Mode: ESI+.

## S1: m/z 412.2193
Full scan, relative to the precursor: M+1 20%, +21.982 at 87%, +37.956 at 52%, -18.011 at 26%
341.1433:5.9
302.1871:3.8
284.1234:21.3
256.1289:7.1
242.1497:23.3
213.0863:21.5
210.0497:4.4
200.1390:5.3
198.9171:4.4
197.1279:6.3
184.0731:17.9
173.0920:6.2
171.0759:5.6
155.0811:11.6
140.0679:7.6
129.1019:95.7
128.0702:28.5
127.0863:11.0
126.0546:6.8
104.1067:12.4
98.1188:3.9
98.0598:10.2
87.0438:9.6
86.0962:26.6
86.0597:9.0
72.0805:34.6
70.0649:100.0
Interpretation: By mass alone: 173.0920 C7H13N2O3+, 171.0759 C7H11N2O3+, 155.0811 C7H11N2O2+, 129.1019 C6H13N2O+, 128.0702 C6H10NO2+, 127.0863 C6H11N2O+, 126.0546 C6H8NO2+, 104.1067 C5H14NO+, 98.0598 C5H8NO+, 87.0438 C4H7O2+, 86.0962 C5H12N+, 86.0597 C4H8NO+, 72.0805 C4H10N+, 70.0649 C4H8N+. Candidate ion formulas, none certain: C18H30N5O6+ (97% of fragment height). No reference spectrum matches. Elutes at 102 s. Collision energy 35.

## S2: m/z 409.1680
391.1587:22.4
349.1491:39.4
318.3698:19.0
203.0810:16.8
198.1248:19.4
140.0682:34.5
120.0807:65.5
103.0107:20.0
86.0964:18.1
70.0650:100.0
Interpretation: By mass alone: 120.0807 C8H10N+, 86.0964 C5H12N+, 70.0650 C4H8N+. Candidate ion formulas, none certain: C16H26N4NaO7+ (84% of fragment height). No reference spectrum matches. The spectrum may be mixed. Elutes at 102 s. Collision energy 35.

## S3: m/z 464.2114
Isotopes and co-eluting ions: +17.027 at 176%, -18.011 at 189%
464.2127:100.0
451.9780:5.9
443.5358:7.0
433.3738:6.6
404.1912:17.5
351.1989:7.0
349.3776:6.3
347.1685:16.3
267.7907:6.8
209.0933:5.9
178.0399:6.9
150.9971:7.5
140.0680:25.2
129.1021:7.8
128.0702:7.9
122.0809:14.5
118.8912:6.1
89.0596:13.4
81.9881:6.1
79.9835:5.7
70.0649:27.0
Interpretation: By mass alone: 129.1021 C6H13N2O+, 128.0702 C6H10NO2+, 122.0809 C4H12NO3+, 89.0596 C4H9O2+, 70.0649 C4H8N+. No formula scored well. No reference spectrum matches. Elutes at 101 s. Collision energy 35.

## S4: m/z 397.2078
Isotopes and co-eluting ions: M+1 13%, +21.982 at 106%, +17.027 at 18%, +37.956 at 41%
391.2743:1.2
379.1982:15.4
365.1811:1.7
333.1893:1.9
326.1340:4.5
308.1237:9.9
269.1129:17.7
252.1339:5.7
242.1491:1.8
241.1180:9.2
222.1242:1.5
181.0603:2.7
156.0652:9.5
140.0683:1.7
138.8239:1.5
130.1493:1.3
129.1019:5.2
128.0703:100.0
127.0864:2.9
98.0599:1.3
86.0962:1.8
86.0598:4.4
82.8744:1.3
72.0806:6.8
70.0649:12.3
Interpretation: Best ion formula, uncertain: C18H29N4O6+. Elutes at 102 s. Collision energy 35.
Assigned peaks: 70.0649 C4H8N+ | 72.0806 C4H10N+ | 86.0598 C4H8NO+ | 128.0703 C6H10NO2+ | 129.1019 C6H13N2O+ | 156.0652 C7H10NO3+ | 241.1180 C11H17N2O4+ (C7H12N2O2 lost) | 252.1339 C12H18N3O3+ (C6H11NO3 lost) | 269.1129 C12H17N2O5+ (C6H12N2O lost) | 308.1237 C14H18N3O5+ (C4H11NO lost) | 326.1340 C14H20N3O6+ (C4H9N lost)

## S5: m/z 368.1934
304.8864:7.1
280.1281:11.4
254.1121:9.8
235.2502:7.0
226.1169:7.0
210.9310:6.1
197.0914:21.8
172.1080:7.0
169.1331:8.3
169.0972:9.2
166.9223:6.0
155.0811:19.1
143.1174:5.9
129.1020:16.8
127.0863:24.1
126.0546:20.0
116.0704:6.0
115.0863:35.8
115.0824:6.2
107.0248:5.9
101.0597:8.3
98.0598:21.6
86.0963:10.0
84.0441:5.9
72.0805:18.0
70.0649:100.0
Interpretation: Likely formula C16H25N5O5 ([M+H]+, ion C16H26N5O5+). Likely class: Polypeptides. Elutes at 98 s. Collision energy 35.
Assigned peaks: 70.0649 C4H8N+ | 72.0805 C4H10N+ | 84.0441 C4H6NO+ | 86.0963 C5H12N+ | 98.0598 C5H8NO+ | 101.0597 C5H9O2+ | 115.0863 C5H11N2O+ | 116.0704 C5H10NO2+ | 126.0546 C6H8NO2+ | 127.0863 C6H11N2O+ | 129.1020 C6H13N2O+ | 143.1174 C7H15N2O+ | 155.0811 C7H11N2O2+ | 169.0972 C8H13N2O2+ (C8H13N3O3 lost) | 169.1331 C9H17N2O+ (C7H9N3O4 lost) | 172.1080 C7H14N3O2+ (C9H12N2O3 lost) | 197.0914 C9H13N2O3+ (C7H13N3O2 lost) | 254.1121 C11H16N3O4+ (C5H10N2O lost) | 280.1281 C13H18N3O4+ (C3H8N2O lost)
Ranked candidates for C16H25N5O5 [M+H]+: CC(NC(=O)C1CCCN1C=O)C(=O)NCC(=O)N1CCCC1C(N)=O (in silico): 0.20 | other: 0.80

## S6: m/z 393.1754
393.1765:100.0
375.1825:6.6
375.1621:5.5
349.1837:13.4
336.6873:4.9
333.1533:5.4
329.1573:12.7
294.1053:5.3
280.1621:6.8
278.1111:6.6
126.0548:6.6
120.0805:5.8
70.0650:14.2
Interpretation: Best ion formula, uncertain: C18H25N4O6+. A better scan would help confirm this. The spectrum may be mixed. Elutes at 102 s. Collision energy 35.

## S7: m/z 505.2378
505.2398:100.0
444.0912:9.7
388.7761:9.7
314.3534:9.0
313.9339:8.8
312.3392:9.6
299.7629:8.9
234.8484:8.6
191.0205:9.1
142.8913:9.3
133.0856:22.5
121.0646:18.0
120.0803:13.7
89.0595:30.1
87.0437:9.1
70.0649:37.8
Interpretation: By mass alone: 133.0856 C6H13O3+, 121.0646 C8H9O+, 120.0803 C8H10N+, 89.0595 C4H9O2+, 87.0437 C4H7O2+, 70.0649 C4H8N+. No formula scored well. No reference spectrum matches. The spectrum may be mixed. Elutes at 102 s. Collision energy 35.

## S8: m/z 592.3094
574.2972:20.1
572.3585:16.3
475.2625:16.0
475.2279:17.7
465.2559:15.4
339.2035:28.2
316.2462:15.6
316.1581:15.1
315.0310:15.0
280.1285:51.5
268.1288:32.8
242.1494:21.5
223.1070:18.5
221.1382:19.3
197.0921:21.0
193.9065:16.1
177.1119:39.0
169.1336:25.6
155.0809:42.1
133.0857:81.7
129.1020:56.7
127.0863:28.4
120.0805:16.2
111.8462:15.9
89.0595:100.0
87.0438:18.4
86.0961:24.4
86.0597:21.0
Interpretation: By mass alone: 169.1336 C9H17N2O+, 155.0809 C7H11N2O2+, 133.0857 C6H13O3+, 129.1020 C6H13N2O+, 127.0863 C6H11N2O+, 120.0805 C8H10N+, 89.0595 C4H9O2+, 87.0438 C4H7O2+, 86.0961 C5H12N+, 86.0597 C4H8NO+. No formula scored well. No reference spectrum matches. The spectrum may be mixed. Elutes at 99 s. Collision energy 35.

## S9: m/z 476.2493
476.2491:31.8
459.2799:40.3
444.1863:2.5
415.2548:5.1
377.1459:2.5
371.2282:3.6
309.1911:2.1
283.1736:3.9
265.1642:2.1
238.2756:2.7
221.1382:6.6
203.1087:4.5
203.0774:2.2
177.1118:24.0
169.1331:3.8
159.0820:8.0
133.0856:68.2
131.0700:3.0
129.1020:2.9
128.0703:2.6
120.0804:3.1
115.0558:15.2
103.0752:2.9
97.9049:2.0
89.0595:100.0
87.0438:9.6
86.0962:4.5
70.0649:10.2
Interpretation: Best ion formula, uncertain: C23H34N5O6+. This spectrum alone may not be enough to confirm it. The spectrum may be mixed. Elutes at 103 s. Collision energy 35.
Assigned peaks: 70.0649 C4H8N+ | 86.0962 C5H12N+ | 87.0438 C4H7O2+ | 476.2491 precursor

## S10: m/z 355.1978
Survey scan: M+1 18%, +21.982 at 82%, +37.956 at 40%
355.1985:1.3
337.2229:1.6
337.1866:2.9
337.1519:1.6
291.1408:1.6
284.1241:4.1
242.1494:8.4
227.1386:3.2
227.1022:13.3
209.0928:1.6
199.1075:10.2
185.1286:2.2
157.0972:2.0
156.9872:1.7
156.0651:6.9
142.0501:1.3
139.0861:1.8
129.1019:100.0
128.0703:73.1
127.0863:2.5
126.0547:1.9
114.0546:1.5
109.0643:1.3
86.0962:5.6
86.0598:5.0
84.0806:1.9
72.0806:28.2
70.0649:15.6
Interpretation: Best ion formula, uncertain: C16H27N4O5+. This ion alone may not settle the call. Elutes at 102 s. Collision energy 35.
Assigned peaks: 70.0649 C4H8N+ | 72.0806 C4H10N+ | 86.0598 C4H8NO+ | 86.0962 C5H12N+ | 128.0703 C6H10NO2+ | 129.1019 C6H13N2O+ | 156.0651 C7H10NO3+ (C9H17N3O2 lost) | 199.1075 C9H15N2O3+ (C7H12N2O2 lost) | 227.1022 C10H15N2O4+ (C6H12N2O lost) | 242.1494 C11H20N3O3+ (C5H7NO2 lost) | 284.1241 C12H18N3O5+ (C4H9N lost) | 355.1985 precursor

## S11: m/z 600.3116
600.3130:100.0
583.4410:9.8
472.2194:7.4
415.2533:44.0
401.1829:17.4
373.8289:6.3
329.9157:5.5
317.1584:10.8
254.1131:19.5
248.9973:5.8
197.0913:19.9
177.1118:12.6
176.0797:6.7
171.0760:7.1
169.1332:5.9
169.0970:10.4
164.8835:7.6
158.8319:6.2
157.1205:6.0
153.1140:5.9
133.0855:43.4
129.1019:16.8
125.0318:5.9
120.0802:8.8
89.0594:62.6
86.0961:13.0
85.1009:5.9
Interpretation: By mass alone: 171.0760 C7H11N2O3+, 169.1332 C9H17N2O+, 169.0970 C8H13N2O2+, 133.0855 C6H13O3+, 129.1019 C6H13N2O+, 120.0802 C8H10N+, 89.0594 C4H9O2+, 86.0961 C5H12N+, 85.1009 C6H13+. Candidate ion formulas, none certain: C28H46N3O11+ (77% of fragment height). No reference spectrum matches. Elutes at 101 s. Collision energy 35.

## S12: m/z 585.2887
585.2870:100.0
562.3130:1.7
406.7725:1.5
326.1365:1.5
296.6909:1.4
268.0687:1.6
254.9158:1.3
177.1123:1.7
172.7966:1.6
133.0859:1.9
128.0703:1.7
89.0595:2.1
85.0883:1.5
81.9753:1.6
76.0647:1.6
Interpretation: Best ion formula, uncertain: C24H50KO13+. A better scan would help confirm this. Elutes at 101 s. Collision energy 35.

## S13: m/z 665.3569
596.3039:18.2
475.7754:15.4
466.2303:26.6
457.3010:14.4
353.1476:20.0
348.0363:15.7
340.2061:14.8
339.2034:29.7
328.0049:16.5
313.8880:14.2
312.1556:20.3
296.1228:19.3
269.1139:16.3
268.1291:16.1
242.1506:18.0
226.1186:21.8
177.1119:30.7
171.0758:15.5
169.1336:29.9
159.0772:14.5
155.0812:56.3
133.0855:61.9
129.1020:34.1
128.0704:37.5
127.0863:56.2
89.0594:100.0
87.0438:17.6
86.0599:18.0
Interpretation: By mass alone: 171.0758 C7H11N2O3+, 169.1336 C9H17N2O+, 155.0812 C7H11N2O2+, 133.0855 C6H13O3+, 129.1020 C6H13N2O+, 128.0704 C6H10NO2+, 127.0863 C6H11N2O+, 89.0594 C4H9O2+, 87.0438 C4H7O2+, 86.0599 C4H8NO+. No formula scored well. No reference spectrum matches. The spectrum may be mixed. Elutes at 98 s. Collision energy 35.

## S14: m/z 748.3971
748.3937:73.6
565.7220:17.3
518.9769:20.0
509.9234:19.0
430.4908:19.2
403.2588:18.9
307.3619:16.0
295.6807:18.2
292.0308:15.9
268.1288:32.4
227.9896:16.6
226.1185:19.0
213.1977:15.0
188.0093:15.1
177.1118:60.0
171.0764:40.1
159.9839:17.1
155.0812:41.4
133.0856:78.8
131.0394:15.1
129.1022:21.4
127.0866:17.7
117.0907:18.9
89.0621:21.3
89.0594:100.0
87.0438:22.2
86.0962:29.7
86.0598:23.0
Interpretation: By mass alone: 171.0764 C7H11N2O3+, 155.0812 C7H11N2O2+, 133.0856 C6H13O3+, 129.1022 C6H13N2O+, 127.0866 C6H11N2O+, 117.0907 C6H13O2+, 89.0594 C4H9O2+, 87.0438 C4H7O2+, 86.0962 C5H12N+, 86.0598 C4H8NO+. No formula scored well. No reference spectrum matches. Elutes at 98 s. Collision energy 35.

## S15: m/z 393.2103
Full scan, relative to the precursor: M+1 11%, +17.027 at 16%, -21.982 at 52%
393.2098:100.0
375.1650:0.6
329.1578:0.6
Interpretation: Ion formula C16H34NaO9+; adduct and structure open. This ion alone may not settle the call. Elutes at 99 s. Collision energy 35.

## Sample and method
Source: Homo sapiens
Mass spectrometer: Obitrap ID-X Tribrid
Time: 2-10 days (fresh, pre-placement)
Clinical group: deceased body donor
Method: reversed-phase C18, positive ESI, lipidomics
Decomposition stage: Fresh
Material: tibial bone
Study: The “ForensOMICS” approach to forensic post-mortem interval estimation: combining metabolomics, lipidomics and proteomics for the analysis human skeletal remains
